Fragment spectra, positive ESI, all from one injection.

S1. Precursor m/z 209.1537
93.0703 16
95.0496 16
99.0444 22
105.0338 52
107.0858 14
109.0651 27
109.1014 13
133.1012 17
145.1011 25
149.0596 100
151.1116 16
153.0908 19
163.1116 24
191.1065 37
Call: Ion C13H21O2+, likely [M+H]+ of C13H20O2; structure open. Retention 3.1 min.
Annotated peaks: 163.1116 C11H15O+ loss of C2H6O; 153.0908 C9H13O2+ loss of C4H8; 151.1116 C10H15O+ loss of C3H6O; 145.1011 C11H13+ loss of C2H8O2; 133.1012 C10H13+ loss of C3H8O2; 109.1014 C8H13+ loss of C5H8O2; 109.0651 C7H9O+ loss of C6H12O; 107.0858 C8H11+ loss of C5H10O2; 105.0338 C7H5O+ loss of C6H16O; 99.0444 C5H7O2+ loss of C8H14; 95.0496 C6H7O+ loss of C7H14O; 93.0703 C7H9+ loss of C6H12O2

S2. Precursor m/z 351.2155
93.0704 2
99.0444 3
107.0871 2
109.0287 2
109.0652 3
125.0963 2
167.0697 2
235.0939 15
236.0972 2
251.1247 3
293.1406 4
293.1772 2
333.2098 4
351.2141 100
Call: Best ion formula, uncertain: C18H32NaO5+. Retention 3.1 min.
Annotated peaks: 351.2141 precursor; 251.1247 C12H20NaO4+ loss of C6H12O; 235.0939 C11H16NaO4+ loss of C7H16O; 167.0697 C9H11O3+ loss of C9H21NaO2; 125.0963 C8H13O+; 109.0652 C7H9O+; 109.0287 C6H5O2+; 99.0444 C5H7O2+; 93.0704 C7H9+

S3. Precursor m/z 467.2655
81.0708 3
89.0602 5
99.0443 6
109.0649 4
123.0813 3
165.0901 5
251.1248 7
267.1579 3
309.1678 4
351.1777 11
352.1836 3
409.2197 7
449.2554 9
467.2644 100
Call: Precursor loses H2O to 449.2554. Low-mass fragments fit 123.0813 C8H11O+, 109.0649 C7H9O+, 99.0443 C5H7O2+, 89.0602 C4H9O2+. Often a marker: 89.0602 (polyethylene glycol unit); isomers are possible. No confident formula. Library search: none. Retention 3.1 min.

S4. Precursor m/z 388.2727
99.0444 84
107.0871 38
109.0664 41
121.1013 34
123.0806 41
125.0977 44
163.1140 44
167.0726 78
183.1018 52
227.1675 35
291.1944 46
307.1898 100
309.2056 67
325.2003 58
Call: Low-mass fragments fit 123.0806 C8H11O+, 121.1013 C9H13+, 99.0444 C5H7O2+. No confident formula. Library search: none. Retention 3.1 min.

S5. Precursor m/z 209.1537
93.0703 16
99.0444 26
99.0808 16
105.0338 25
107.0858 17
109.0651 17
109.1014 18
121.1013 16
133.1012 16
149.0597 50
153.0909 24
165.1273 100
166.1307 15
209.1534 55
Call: Ion C13H21O2+, likely [M+H]+ of C13H20O2; structure open. Retention 3.1 min.
Annotated peaks: 209.1534 precursor; 165.1273 C11H17O+ loss of C2H4O; 153.0909 C9H13O2+ loss of C4H8; 133.1012 C10H13+ loss of C3H8O2; 121.1013 C9H13+ loss of C4H8O2; 109.1014 C8H13+ loss of C5H8O2; 109.0651 C7H9O+ loss of C6H12O; 107.0858 C8H11+ loss of C5H10O2; 105.0338 C7H5O+ loss of C6H16O; 99.0808 C6H11O+ loss of C7H10O; 99.0444 C5H7O2+ loss of C8H14; 93.0703 C7H9+ loss of C6H12O2

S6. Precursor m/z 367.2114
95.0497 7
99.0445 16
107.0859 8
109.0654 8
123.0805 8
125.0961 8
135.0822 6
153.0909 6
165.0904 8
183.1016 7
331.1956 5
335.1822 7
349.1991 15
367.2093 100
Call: Low-mass fragments fit 125.0961 C8H13O+, 123.0805 C8H11O+, 109.0654 C7H9O+, 107.0859 C8H11+, 99.0445 C5H7O2+, 95.0497 C6H7O+. No confident formula. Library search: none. Retention 3.2 min.

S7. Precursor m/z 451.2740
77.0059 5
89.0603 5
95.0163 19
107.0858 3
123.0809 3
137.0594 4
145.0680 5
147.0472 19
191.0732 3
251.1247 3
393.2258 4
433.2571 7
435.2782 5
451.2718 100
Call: Low-mass fragments fit 123.0809 C8H11O+, 107.0858 C8H11+, 89.0603 C4H9O2+. Often a marker: 89.0603 (polyethylene glycol unit); isomers are possible. No confident formula. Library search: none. Retention 3.2 min.

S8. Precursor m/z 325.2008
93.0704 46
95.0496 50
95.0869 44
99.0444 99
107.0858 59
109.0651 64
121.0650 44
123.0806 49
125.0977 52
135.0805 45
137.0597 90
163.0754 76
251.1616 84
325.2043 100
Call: Low-mass fragments fit 135.0805 C9H11O+, 123.0806 C8H11O+, 121.0650 C8H9O+, 109.0651 C7H9O+, 107.0858 C8H11+, 99.0444 C5H7O2+, 95.0496 C6H7O+, 93.0704 C7H9+. No confident formula. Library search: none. Retention 3.2 min.

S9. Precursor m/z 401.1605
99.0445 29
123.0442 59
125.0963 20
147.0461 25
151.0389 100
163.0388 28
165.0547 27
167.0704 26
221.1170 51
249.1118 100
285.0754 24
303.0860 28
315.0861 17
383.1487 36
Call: Best ion formula, uncertain: C22H25O7+. A better scan would help confirm this. Retention 3.2 min.
Annotated peaks: 383.1487 C22H23O6+ loss of H2O; 315.0861 C17H15O6+ loss of C5H10O; 303.0860 C16H15O6+ loss of C6H10O; 285.0754 C16H13O5+ loss of C6H12O2; 249.1118 C14H17O4+ loss of C8H8O3; 221.1170 C13H17O3+ loss of C9H8O4; 167.0704 C9H11O3+; 165.0547 C9H9O3+; 163.0388 C9H7O3+; 151.0389 C8H7O3+; 125.0963 C8H13O+; 123.0442 C7H7O2+; 99.0445 C5H7O2+

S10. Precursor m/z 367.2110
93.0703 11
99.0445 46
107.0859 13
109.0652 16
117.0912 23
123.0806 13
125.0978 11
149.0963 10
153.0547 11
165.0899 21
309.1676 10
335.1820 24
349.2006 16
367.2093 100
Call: Precursor loses H2O to 349.2006. Low-mass fragments fit 153.0547 C8H9O3+, 149.0963 C10H13O+, 123.0806 C8H11O+, 117.0912 C6H13O2+, 109.0652 C7H9O+, 107.0859 C8H11+, 99.0445 C5H7O2+, 93.0703 C7H9+. No confident formula. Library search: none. Retention 3.2 min.

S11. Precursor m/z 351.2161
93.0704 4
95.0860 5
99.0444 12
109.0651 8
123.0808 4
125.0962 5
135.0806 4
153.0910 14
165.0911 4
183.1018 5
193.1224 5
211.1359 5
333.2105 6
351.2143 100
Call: Formula candidates: C20H31O5+, score 0.69. Assuming C20H31O5+: peaks explained: 193.1224 C12H17O2+, 183.1018 C10H15O3+, 165.0911 C10H13O2+, 153.0910 C9H13O2+, 135.0806 C9H11O+, 125.0962 C8H13O+, 123.0808 C8H11O+, 109.0651 C7H9O+, 99.0444 C5H7O2+, 95.0860 C7H11+, 93.0704 C7H9+. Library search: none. Retention 3.3 min.

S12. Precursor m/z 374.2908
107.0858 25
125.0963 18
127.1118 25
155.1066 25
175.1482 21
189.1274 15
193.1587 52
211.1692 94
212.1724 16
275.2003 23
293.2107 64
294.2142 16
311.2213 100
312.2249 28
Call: Best ion formula, uncertain: C20H40NO5+. A better scan would help confirm this. Retention 3.3 min.
Annotated peaks: 311.2213 C18H31O4+ loss of C2H9NO; 293.2107 C18H29O3+ loss of C2H11NO2; 275.2003 C18H27O2+ loss of C2H13NO3; 211.1692 C13H23O2+ loss of C7H17NO3; 193.1587 C13H21O+ loss of C7H19NO4; 189.1274 C13H17O+ loss of C7H23NO4; 175.1482 C13H19+ loss of C7H21NO5; 155.1066 C9H15O2+; 127.1118 C8H15O+; 125.0963 C8H13O+; 107.0858 C8H11+

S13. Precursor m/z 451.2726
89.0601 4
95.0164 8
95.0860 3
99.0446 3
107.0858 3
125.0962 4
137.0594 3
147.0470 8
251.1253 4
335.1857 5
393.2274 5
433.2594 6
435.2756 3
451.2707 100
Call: Low-mass fragments fit 125.0962 C8H13O+, 107.0858 C8H11+, 99.0446 C5H7O2+, 95.0860 C7H11+, 89.0601 C4H9O2+. Often a marker: 89.0601 (polyethylene glycol unit); isomers are possible. No confident formula. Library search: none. Retention 3.3 min.

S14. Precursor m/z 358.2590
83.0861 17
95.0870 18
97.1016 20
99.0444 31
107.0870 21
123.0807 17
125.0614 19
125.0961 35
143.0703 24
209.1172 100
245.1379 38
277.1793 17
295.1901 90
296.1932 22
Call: Best ion formula, uncertain: C19H36NO5+. A better scan would help confirm this. Retention 3.4 min.
Annotated peaks: 295.1901 C17H27O4+ loss of C2H9NO; 277.1793 C17H25O3+ loss of C2H11NO2; 245.1379 C12H21O5+ loss of C7H15N; 143.0703 C7H11O3+; 125.0961 C8H13O+; 123.0807 C8H11O+; 99.0444 C5H7O2+; 97.1016 C7H13+; 83.0861 C6H11+

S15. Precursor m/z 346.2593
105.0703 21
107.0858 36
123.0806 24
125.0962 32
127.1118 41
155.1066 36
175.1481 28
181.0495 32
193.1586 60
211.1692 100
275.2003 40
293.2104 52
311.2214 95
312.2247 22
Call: Ion C18H36NO5+, likely [M+NH4]+ of C18H32O5; structure open. Retention 3.4 min.
Annotated peaks: 311.2214 C18H31O4+ loss of H2O + NH3; 293.2104 C18H29O3+ loss of 2 H2O + NH3; 275.2003 C18H27O2+ loss of H9NO3; 211.1692 C13H23O2+ loss of C5H13NO3; 175.1481 C13H19+ loss of C5H17NO5; 155.1066 C9H15O2+ loss of C9H21NO3; 127.1118 C8H15O+; 125.0962 C8H13O+; 123.0806 C8H11O+; 107.0858 C8H11+; 105.0703 C8H9+

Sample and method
Listed for the study as a whole: Homo sapiens, environmental samples
Mass spectrometer: Orbitrap (Q-Exactive)
Study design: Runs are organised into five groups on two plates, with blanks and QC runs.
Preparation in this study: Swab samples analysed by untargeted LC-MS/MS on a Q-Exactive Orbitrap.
Material: swab
